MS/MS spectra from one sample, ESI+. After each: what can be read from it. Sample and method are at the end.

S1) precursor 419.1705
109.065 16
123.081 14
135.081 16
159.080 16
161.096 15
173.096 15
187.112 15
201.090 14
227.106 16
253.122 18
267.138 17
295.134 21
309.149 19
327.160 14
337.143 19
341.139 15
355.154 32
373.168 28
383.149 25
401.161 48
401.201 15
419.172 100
Composition C22H27O8+; not identified further. Estimated probability 0.93. Observed at 5.2 min.
Peak assignments: 419.172 = C22H27O8+ (precursor) | 383.149 = C22H23O6+ | 355.154 = C21H23O5+ | 341.139 = C20H21O5+ | 337.143 = C21H21O4+ | 327.160 = C20H23O4+ | 309.149 = C20H21O3+ | 267.138 = C18H19O2+ | 253.122 = C17H17O2+ | 227.106 = C15H15O2+ | 201.090 = C13H13O2+ | 187.112 = C13H15O+ | 173.096 = C12H13O+ | 161.096 = C11H13O+ | 159.080 = C11H11O+ | 109.065 = C7H9O+

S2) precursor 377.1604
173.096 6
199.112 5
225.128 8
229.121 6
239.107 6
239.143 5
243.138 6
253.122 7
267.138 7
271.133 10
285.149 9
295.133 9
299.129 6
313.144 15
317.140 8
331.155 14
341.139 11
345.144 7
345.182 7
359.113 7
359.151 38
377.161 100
Composition C20H25O7+; not identified further. Estimated probability 1.00. Observed at 5.2 min.
Peak assignments: 377.161 = C20H25O7+ (precursor) | 341.139 = C20H21O5+ | 313.144 = C19H21O4+ | 295.133 = C19H19O3+ | 285.149 = C18H21O3+ | 271.133 = C17H19O3+ | 267.138 = C18H19O2+ | 253.122 = C17H17O2+ | 243.138 = C16H19O2+ | 239.143 = C17H19O+ | 239.107 = C16H15O2+ | 229.121 = C15H17O2+ | 225.128 = C16H17O+ | 199.112 = C14H15O+ | 173.096 = C12H13O+

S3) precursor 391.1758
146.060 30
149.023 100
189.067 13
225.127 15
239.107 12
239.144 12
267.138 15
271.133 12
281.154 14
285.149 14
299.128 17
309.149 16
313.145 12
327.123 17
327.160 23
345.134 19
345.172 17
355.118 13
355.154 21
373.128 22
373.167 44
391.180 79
Precursor loses 2 H2O to 355.154, C2H6O to 345.134, CH2O2 + H2O to 327.160. Tentative formulas, best first: C22H23N4O3+ (87% of fragment height). Observed at 5.3 min.

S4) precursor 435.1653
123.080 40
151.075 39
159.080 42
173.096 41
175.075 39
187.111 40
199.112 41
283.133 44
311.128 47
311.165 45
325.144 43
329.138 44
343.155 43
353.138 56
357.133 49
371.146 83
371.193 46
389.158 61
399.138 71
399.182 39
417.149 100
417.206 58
Ion formula probably C22H27O9+. Estimated probability 0.84. Observed at 5.4 min.
Peak assignments: 357.133 = C20H21O6+ | 353.138 = C21H21O5+ | 329.138 = C19H21O5+ | 325.144 = C20H21O4+ | 311.165 = C20H23O3+ | 311.128 = C19H19O4+ | 283.133 = C18H19O3+ | 199.112 = C14H15O+ | 187.111 = C13H15O+ | 175.075 = C11H11O2+ | 173.096 = C12H13O+ | 159.080 = C11H11O+ | 151.075 = C9H11O2+

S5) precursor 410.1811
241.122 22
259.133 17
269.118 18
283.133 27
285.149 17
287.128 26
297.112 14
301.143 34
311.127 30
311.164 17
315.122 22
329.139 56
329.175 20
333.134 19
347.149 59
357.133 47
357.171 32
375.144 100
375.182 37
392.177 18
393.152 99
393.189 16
Precursor loses H2O + NH3 to 375.144. Observed at 5.4 min.

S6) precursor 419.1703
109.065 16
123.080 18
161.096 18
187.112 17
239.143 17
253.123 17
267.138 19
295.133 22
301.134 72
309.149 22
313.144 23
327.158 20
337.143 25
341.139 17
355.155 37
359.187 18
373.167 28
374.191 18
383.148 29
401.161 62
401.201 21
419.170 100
C22H27O8+; most likely C22H26O8 as [M+H]+. No structure assigned. Estimated probability 0.80. Observed at 5.4 min.
Peak assignments: 419.170 = C22H27O8+ (precursor) | 401.161 = C22H25O7+ | 383.148 = C22H23O6+ | 355.155 = C21H23O5+ | 341.139 = C20H21O5+ | 337.143 = C21H21O4+ | 327.158 = C20H23O4+ | 313.144 = C19H21O4+ | 309.149 = C20H21O3+ | 295.133 = C19H19O3+ | 267.138 = C18H19O2+ | 253.123 = C17H17O2+ | 239.143 = C17H19O+ | 187.112 = C13H15O+ | 161.096 = C11H13O+ | 109.065 = C7H9O+

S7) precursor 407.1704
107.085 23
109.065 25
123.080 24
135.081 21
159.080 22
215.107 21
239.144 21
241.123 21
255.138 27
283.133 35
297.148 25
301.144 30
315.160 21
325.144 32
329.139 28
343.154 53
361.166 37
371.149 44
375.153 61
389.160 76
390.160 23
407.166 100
Precursor loses H2O to 389.160, 2 H2O to 371.149, CH2O2 + H2O to 343.154. By mass alone: 109.065 C7H9O+, 107.085 C8H11+. Observed at 5.5 min.

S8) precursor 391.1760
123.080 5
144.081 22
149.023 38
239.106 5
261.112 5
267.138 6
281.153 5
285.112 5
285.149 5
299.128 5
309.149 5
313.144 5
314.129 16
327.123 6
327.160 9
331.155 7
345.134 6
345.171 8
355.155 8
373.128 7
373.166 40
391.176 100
Ion formula probably C21H27O7+. Estimated probability 0.59. Observed at 5.5 min.
Peak assignments: 391.176 = C21H27O7+ (precursor) | 355.155 = C21H23O5+ | 345.171 = C20H25O5+ | 345.134 = C19H21O6+ | 327.160 = C20H23O4+ | 327.123 = C19H19O5+ | 313.144 = C19H21O4+ | 309.149 = C20H21O3+ | 299.128 = C18H19O4+ | 285.149 = C18H21O3+ | 285.112 = C17H17O4+ | 281.153 = C19H21O2+ | 267.138 = C18H19O2+ | 261.112 = C15H17O4+ | 239.106 = C16H15O2+ | 149.023 = C8H5O3+

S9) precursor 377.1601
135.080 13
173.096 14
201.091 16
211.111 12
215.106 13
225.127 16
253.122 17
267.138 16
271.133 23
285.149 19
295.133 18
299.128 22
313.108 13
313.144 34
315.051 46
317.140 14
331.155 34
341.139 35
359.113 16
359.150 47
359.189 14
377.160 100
C20H25O7+; most likely C20H24O7 as [M+H]+. No structure assigned. Estimated probability 0.72. Observed at 5.5 min.
Peak assignments: 377.160 = C20H25O7+ (precursor) | 359.150 = C20H23O6+ | 341.139 = C20H21O5+ | 313.144 = C19H21O4+ | 313.108 = C18H17O5+ | 299.128 = C18H19O4+ | 295.133 = C19H19O3+ | 285.149 = C18H21O3+ | 271.133 = C17H19O3+ | 267.138 = C18H19O2+ | 253.122 = C17H17O2+ | 225.127 = C16H17O+ | 215.106 = C14H15O2+ | 211.111 = C15H15O+ | 201.091 = C13H13O2+ | 173.096 = C12H13O+

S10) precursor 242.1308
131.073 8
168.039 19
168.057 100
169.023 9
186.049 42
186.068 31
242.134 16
Tentatively threo-Dihydrobupropion, CC(NC(C)(C)C)C(O)c1cccc(Cl)c1 (C13H20ClNO, [M+H]+). Estimated probability 0.69. Observed at 5.5 min.
Peak assignments: 186.068 = C9H13ClNO+ | 168.057 = C9H11ClN+
Possible structures for C13H20ClNO [M+H]+ (probability): 69% threo-Dihydrobupropion, CC(NC(C)(C)C)C(O)c1cccc(Cl)c1 | 31% not listed

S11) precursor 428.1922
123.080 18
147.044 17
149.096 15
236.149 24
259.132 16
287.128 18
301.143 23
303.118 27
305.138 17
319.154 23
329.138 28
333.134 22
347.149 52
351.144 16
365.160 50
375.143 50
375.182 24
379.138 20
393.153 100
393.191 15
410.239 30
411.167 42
Ion formula probably C20H30NO9+. Estimated probability 0.77. Observed at 5.5 min.
Peak assignments: 393.153 = C20H25O8+ | 379.138 = C19H23O8+ | 375.143 = C20H23O7+ | 365.160 = C19H25O7+ | 351.144 = C18H23O7+ | 347.149 = C19H23O6+ | 333.134 = C18H21O6+ | 329.138 = C19H21O5+ | 319.154 = C18H23O5+ | 305.138 = C17H21O5+ | 301.143 = C18H21O4+ | 287.128 = C17H19O4+ | 259.132 = C16H19O3+ | 236.149 = C10H22NO5+ | 149.096 = C10H13O+ | 147.044 = C9H7O2+

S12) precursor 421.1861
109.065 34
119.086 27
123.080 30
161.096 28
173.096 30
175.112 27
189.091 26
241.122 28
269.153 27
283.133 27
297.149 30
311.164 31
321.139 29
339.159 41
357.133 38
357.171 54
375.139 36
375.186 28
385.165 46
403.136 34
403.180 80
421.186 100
C22H29O8+; most likely C22H28O8 as [M+H]+. No structure assigned. Estimated probability 0.87. Observed at 5.5 min.
Peak assignments: 421.186 = C22H29O8+ (precursor) | 385.165 = C22H25O6+ | 357.171 = C21H25O5+ | 357.133 = C20H21O6+ | 339.159 = C21H23O4+ | 311.164 = C20H23O3+ | 297.149 = C19H21O3+ | 283.133 = C18H19O3+ | 269.153 = C18H21O2+ | 241.122 = C16H17O2+ | 189.091 = C12H13O2+ | 175.112 = C12H15O+ | 173.096 = C12H13O+ | 161.096 = C11H13O+ | 119.086 = C9H11+ | 109.065 = C7H9O+

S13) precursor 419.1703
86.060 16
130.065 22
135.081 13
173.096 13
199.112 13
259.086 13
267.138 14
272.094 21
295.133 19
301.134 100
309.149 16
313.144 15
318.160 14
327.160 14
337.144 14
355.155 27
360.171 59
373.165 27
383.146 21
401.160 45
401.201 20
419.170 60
Composition C22H27O8+; not identified further. A better scan would help confirm this. Observed at 5.5 min.

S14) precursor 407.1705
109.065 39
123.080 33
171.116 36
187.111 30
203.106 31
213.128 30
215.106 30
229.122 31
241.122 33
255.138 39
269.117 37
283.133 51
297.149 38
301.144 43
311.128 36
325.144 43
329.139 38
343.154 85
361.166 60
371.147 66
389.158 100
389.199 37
Precursor loses CH2O2 + H2O to 343.154. By mass alone: 109.065 C7H9O+. Observed at 5.6 min.

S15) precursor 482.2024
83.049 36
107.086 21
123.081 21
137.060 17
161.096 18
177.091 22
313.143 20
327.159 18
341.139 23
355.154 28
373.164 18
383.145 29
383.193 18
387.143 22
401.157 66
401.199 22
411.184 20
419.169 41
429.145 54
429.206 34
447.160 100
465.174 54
C23H32NO10+; most likely C23H28O10 as [M+NH4]+. No structure assigned. Estimated probability 0.95. Observed at 5.6 min.
Peak assignments: 419.169 = C22H27O8+ | 387.143 = C21H23O7+ | 383.193 = C19H29NO7+• | 373.164 = C21H25O6+ | 355.154 = C21H23O5+ | 341.139 = C20H21O5+ | 327.159 = C20H23O4+ | 313.143 = C19H21O4+ | 177.091 = C11H13O2+ | 161.096 = C11H13O+ | 137.060 = C8H9O2+ | 107.086 = C8H11+ | 83.049 = C5H7O+

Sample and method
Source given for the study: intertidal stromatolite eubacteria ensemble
Acquired on: Q Exactive
Study design: Dissolved organic matter in water from an intertidal stromatolite barrage pool was profiled at ten flagged sites over two days. The data pair with extracts of stromatolite substrate cores from the same site. Site S9 is marine water.
Method: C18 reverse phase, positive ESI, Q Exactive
Site: S4
Setting: stromatolite barrage pool
Extract: methanol (100%)
Material: pool water (dissolved organic matter)
Dataset: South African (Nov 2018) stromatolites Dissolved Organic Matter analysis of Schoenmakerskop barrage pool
